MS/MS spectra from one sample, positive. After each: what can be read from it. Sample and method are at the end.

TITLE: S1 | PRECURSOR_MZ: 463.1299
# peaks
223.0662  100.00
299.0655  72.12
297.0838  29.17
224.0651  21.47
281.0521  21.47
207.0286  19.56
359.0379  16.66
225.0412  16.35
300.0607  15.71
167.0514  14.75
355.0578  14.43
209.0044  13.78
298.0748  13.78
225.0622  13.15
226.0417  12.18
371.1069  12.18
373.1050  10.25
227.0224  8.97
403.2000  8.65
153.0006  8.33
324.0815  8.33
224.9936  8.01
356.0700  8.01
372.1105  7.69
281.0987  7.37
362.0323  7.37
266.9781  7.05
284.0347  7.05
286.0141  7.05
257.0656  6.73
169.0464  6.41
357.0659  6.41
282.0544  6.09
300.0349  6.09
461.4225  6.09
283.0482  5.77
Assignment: Ranked ion formulas (unconfirmed): C16H23N4O12+ (score 0.12, explains 97%). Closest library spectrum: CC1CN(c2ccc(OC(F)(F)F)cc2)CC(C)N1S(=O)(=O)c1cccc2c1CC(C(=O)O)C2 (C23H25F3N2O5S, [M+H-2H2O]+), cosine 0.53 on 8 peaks; too weak to name it. Eluted at 5.1 min.

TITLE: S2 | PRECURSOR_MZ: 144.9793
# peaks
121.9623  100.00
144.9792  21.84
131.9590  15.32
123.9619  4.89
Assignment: Reads as inorganic or metal-containing ion. This scan alone may not settle the call. Eluted at 5.6 min.

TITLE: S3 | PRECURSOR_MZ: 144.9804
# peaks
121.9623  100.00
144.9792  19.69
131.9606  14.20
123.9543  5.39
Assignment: Reads as inorganic or metal-containing ion. This scan alone may not settle the call. Eluted at 5.2 min.

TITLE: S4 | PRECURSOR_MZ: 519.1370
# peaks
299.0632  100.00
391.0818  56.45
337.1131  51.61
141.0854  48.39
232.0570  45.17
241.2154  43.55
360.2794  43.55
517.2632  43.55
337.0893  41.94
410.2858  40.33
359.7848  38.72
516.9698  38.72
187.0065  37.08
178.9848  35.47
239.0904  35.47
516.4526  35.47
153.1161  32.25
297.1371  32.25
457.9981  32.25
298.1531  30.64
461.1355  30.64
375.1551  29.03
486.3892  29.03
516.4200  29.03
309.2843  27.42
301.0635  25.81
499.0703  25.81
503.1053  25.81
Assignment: Reads as siloxane background ion. This scan alone may not settle the call. Eluted at 5.5 min.

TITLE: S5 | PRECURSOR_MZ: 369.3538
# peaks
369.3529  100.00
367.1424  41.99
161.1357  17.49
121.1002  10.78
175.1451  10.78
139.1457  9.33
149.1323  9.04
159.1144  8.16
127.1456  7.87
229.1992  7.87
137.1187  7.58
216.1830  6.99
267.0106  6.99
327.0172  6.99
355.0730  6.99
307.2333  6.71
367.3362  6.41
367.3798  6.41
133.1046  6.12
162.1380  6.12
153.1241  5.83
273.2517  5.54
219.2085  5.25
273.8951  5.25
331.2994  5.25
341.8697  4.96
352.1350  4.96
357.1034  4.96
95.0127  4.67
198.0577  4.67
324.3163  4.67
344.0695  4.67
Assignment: No formula scored well. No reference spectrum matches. Eluted at 5.1 min.

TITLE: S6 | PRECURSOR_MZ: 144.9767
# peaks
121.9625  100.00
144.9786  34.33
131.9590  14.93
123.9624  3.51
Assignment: Reads as inorganic or metal-containing ion. Eluted at 5.6 min.

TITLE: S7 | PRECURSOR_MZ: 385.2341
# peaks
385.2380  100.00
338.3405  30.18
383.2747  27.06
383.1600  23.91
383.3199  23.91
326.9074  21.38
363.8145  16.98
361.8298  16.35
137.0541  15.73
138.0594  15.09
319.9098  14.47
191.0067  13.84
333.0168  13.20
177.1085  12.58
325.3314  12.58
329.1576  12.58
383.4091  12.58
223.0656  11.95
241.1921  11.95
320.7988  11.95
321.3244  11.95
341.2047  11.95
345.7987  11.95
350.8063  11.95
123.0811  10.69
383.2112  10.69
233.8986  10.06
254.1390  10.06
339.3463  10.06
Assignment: Best ion formula, uncertain: C22H34NaO4+. This ion alone may not settle the call. Eluted at 5.6 min.

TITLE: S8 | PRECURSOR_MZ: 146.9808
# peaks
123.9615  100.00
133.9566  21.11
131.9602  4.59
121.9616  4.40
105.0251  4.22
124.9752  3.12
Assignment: Reads as inorganic or metal-containing ion. Eluted at 5.6 min.

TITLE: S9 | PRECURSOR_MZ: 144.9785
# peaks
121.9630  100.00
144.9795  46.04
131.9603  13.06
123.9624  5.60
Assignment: Reads as inorganic or metal-containing ion. This scan alone may not settle the call. Eluted at 5.2 min.

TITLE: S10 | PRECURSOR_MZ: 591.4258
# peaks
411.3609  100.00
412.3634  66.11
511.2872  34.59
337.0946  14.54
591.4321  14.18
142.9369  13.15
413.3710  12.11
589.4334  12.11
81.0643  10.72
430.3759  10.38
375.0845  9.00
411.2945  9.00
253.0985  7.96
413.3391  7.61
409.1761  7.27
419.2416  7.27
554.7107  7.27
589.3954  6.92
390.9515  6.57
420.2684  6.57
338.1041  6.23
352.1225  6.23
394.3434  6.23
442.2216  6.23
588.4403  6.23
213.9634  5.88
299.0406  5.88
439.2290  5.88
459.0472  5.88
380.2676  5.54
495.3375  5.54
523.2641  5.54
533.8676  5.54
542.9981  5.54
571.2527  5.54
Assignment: Losses from the precursor: C6H12O6 to 411.3609. Best ion formula, uncertain: C35H59O7+. Much of the strong signal is not assigned to this ion. Eluted at 5.3 min.

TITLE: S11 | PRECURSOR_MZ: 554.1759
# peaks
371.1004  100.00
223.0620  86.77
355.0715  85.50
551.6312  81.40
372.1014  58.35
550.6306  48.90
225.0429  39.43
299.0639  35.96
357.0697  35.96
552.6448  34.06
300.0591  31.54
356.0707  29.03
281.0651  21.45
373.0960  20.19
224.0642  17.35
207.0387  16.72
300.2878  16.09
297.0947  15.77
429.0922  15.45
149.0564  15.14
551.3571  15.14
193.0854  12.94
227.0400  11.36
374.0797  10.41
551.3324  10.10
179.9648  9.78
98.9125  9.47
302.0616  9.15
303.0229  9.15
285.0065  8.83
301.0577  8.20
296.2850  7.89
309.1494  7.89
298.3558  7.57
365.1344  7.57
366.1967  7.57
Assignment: Reads as siloxane background ion. Eluted at 5.4 min.

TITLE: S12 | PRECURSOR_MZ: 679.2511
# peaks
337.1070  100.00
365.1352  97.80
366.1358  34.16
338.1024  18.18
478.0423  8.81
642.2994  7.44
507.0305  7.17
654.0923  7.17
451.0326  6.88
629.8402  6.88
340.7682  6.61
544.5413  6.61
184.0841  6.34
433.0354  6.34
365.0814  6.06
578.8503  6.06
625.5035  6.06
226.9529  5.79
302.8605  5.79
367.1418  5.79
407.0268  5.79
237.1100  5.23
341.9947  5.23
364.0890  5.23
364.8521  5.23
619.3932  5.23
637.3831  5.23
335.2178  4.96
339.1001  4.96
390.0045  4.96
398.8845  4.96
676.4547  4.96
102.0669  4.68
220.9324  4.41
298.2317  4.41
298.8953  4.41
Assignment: No formula scored well. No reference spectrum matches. Eluted at 4.9 min.

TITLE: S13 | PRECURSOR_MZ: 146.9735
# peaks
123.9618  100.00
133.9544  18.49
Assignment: Reads as inorganic or metal-containing ion. This scan alone may not settle the call. Eluted at 5.0 min.

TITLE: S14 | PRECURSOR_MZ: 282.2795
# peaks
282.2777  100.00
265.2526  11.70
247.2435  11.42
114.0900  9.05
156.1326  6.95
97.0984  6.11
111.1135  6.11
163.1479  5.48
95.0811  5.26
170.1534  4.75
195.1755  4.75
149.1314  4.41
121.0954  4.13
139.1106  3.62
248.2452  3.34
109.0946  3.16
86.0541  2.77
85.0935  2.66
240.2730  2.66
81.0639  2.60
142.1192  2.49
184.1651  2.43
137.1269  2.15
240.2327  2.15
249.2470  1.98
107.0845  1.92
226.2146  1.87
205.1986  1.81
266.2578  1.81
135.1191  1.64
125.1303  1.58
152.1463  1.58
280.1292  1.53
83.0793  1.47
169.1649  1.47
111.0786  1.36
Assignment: Losses from the precursor: NH3 to 265.2526, H2O + NH3 to 247.2435, C3H6 to 240.2327, C4H8 to 226.2146. Main product ions: 265.2526 C18H33O+, 247.2435 C18H31+, 114.0900 C6H12NO+. Probably FA 18:1 amide, C18H35NO, as [M+H]+. Eluted at 5.2 min.

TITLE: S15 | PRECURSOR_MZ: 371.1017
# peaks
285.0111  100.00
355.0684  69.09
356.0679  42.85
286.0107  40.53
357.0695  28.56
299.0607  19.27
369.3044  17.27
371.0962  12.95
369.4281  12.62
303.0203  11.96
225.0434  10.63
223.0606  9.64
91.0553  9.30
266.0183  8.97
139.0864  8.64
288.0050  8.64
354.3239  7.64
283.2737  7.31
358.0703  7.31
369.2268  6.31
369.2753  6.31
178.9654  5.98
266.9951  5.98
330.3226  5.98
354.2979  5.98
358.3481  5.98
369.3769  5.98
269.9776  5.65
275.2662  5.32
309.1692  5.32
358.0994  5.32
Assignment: Reads as siloxane background ion. Eluted at 5.4 min.

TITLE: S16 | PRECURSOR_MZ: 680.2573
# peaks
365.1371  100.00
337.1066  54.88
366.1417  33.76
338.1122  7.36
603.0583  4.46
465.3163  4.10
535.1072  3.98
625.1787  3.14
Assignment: Ranked ion formulas (unconfirmed): C32H42NO15+ (score 0.20, explains 74%). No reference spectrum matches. Eluted at 5.0 min.

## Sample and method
Instrument: maXis
Run type: blank
Dataset: DrugMetabolism
Keywords: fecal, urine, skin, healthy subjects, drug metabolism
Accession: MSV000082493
